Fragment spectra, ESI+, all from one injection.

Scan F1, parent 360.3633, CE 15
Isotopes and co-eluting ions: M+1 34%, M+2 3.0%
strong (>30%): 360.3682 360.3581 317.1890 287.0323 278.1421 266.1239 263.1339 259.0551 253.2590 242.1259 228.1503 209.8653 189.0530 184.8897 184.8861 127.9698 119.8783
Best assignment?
Best ion formula, uncertain: C25H46N+. A better scan would help confirm this. Some main peaks are unassigned, so the spectrum may be mixed. Elutes at 8.8 min.

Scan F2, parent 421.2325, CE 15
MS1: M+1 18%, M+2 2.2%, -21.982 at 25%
strong (>30%): 421.2367 [precursor] 421.2280 [precursor] 321.1439 [C12H27NaO6P+]
medium (5-30%): 407.4216 378.6607 357.8830 354.7199 341.0793 338.1920 322.1471 321.2235 309.0692 266.2138 247.0723 [C8H17NaO5P+] 244.0762 241.1753 237.9272 221.0535 200.0175 195.9324 182.2342 182.2172 173.8379 146.9852 [C4H4O4P+] 146.9798 134.8700 107.9526 105.0143
What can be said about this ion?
Tentatively Tri(butoxyethyl)phosphate, CCCCOCCOP(=O)(OCCOCCCC)OCCOCCCC (C18H39O7P, [M+Na]+). Elutes at 8.8 min.
Chance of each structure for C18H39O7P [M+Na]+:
- 0.64 Tri(butoxyethyl)phosphate, CCCCOCCOP(=O)(OCCOCCCC)OCCOCCCC
- 0.36 none of these

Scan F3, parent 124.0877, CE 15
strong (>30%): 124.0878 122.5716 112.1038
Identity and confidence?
Ion formula C6H10N3+; adduct and structure open. A better scan would help confirm this. Some main peaks are unassigned, so the spectrum may be mixed. The spectrum may be mixed. Elutes at 8.9 min.

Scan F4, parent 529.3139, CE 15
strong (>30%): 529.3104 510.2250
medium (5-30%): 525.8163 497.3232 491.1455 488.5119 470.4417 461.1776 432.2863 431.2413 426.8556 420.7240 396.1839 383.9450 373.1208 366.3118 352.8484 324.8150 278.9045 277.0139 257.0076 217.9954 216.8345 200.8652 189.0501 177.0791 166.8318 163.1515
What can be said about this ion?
Best ion formula, uncertain: C29H46NaO7+. This ion alone may not settle the call. Some main peaks are unassigned, so the spectrum may be mixed. The spectrum may be mixed. Elutes at 9.0 min.

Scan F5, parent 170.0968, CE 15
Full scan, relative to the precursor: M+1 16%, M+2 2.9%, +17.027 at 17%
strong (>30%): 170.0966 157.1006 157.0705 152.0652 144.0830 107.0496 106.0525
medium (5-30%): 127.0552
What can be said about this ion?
Ion formula C12H12N+; adduct and structure open. A better scan would help confirm this. Some main peaks are unassigned, so the spectrum may be mixed. Elutes at 9.1 min.

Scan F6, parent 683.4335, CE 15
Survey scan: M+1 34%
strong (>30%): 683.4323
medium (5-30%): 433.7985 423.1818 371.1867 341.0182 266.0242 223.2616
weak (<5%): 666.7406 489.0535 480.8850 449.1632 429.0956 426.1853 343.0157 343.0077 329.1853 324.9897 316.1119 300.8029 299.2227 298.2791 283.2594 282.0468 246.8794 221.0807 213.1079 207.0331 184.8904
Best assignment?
Best ion formula, uncertain: C37H63O11+. A better scan would help confirm this. Elutes at 9.2 min.

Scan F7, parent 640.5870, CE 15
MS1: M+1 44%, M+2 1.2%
strong (>30%): 640.5876 [precursor] 283.2639 [C18H35O2+]
medium (5-30%): 311.2950 [C20H39O2+] 284.2658 255.2317 [C16H31O2+]
weak (<5%): 635.3466 626.6290 571.0205 562.2774 518.7167 475.5728 469.1217 463.9314 437.1143 411.2457 381.9088 334.8121 321.8069 312.3023 312.2906 291.0782 285.2681 256.2347 232.7372 222.9564 216.8400 142.0202 114.0902
What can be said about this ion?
Best ion formula, uncertain: C39H78NO5+. Elutes at 9.6 min.

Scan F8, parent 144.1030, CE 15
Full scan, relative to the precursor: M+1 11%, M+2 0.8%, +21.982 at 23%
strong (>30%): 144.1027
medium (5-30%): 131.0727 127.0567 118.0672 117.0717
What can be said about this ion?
Ion formula C7H14NO2+; adduct and structure open. A better scan would help confirm this. Elutes at 9.6 min.

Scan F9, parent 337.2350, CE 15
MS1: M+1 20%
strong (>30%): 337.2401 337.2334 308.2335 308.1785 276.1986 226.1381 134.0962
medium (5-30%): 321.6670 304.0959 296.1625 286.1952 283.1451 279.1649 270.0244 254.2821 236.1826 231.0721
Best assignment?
Best ion formula, uncertain: C18H34NaO4+. This ion alone may not settle the call. Some main peaks are unassigned, so the spectrum may be mixed. Elutes at 9.7 min.

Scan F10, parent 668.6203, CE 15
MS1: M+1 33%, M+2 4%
strong (>30%): 668.6137 [precursor] 311.2979 311.2907 283.2646 [C18H35O2+]
medium (5-30%): 668.6271 [precursor] 425.1055 312.3004 284.2678 241.0336
weak (<5%): 634.4802 603.5559 569.6766 539.2596 536.8736 531.6768 500.7432 477.8620 396.8791 357.2088 298.3027 286.8083 285.2754 285.2645 284.8193 248.2171 226.9408 199.7794 186.9117
What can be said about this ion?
Best ion formula, uncertain: C41H82NO5+. Elutes at 9.7 min.

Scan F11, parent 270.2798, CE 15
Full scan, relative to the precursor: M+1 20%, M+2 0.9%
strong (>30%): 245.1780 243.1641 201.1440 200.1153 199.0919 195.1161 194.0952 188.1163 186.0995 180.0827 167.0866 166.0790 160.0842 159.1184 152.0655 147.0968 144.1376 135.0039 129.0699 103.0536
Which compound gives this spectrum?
Ion formula C17H36NO+; adduct and structure open. A better scan would help confirm this. Some main peaks are unassigned, so the spectrum may be mixed. Elutes at 9.8 min.

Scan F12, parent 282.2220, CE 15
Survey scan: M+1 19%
strong (>30%): 282.2227 [precursor] 134.0971 [C9H12N+]
medium (5-30%): 211.1290 210.1292 [C15H16N+] 135.1010 106.0661 [C7H8N+]
weak (<5%): 264.1205 261.7829 260.1447 241.1770 223.9370 219.0413 213.0894 211.1386 202.8774 196.1097 194.0924 171.0986 170.8216 170.0975 [C12H12N+] 168.0821 149.1021 138.9613 125.8426 124.0714 118.0665 117.0709 114.9345
Identity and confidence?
Ion C20H28N+, likely [M+H]+ of C20H27N; structure open. A better scan would help confirm this. Elutes at 9.8 min.

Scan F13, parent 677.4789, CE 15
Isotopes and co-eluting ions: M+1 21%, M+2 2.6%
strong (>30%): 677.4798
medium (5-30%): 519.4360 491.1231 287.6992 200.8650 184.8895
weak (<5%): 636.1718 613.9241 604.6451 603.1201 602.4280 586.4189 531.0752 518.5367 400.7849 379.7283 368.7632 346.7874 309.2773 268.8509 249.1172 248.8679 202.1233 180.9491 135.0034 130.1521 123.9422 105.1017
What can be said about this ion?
Mass differences fit C3H9NO2 to 586.4189. Fragments with one fitting formula: 105.1017 C4H13N2O+. Elutes at 9.9 min.

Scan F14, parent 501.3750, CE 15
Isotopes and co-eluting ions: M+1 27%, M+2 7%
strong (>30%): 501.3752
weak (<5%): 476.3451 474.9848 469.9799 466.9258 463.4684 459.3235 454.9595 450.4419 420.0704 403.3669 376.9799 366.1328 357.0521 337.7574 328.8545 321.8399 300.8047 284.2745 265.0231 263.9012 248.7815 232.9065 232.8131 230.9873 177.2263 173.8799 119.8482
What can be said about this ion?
Best ion formula, uncertain: C26H54NaO7+. This ion alone may not settle the call. Elutes at 10.0 min.

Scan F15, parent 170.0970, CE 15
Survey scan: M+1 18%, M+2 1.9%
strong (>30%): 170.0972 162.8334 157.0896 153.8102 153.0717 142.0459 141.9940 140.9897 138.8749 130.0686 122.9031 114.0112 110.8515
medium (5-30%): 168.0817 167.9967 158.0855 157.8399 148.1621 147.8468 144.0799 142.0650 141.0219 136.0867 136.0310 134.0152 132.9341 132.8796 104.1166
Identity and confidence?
Ion formula C12H12N+; adduct and structure open. A better scan would help confirm this. Some main peaks are unassigned, so the spectrum may be mixed. Elutes at 10.1 min.

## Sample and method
Mass spectrometer: Waters SYNAPT G2-S
